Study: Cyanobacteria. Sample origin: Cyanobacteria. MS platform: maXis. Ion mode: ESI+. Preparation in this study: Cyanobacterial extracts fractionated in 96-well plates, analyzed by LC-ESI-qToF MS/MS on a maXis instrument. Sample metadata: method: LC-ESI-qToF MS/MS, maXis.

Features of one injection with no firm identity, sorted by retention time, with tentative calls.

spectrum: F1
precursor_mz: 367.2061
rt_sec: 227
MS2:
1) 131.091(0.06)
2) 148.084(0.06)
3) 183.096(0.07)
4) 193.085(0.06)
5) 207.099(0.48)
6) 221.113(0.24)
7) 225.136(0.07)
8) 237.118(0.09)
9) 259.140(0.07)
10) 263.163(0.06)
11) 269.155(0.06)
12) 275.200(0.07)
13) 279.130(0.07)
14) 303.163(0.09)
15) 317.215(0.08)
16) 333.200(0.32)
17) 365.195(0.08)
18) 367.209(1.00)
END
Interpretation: Tentative composition C18H32NaO6+. This scan alone may not settle the call.

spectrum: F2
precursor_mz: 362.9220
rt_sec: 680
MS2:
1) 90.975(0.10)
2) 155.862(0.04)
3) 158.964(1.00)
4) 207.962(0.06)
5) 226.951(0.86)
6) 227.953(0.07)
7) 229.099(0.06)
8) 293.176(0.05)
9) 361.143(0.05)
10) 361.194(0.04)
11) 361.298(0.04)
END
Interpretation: Reads as inorganic or metal-containing ion.

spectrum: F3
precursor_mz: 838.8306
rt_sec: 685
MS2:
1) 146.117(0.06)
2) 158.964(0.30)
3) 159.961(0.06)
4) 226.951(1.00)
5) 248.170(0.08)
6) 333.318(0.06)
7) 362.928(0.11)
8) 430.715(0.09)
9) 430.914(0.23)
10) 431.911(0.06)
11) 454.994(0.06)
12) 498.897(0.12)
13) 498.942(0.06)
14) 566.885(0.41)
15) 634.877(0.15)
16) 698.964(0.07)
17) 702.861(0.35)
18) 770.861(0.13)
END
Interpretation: Likely salt cluster ion: C12H8O20F6Na11+. This scan alone may not settle the call.
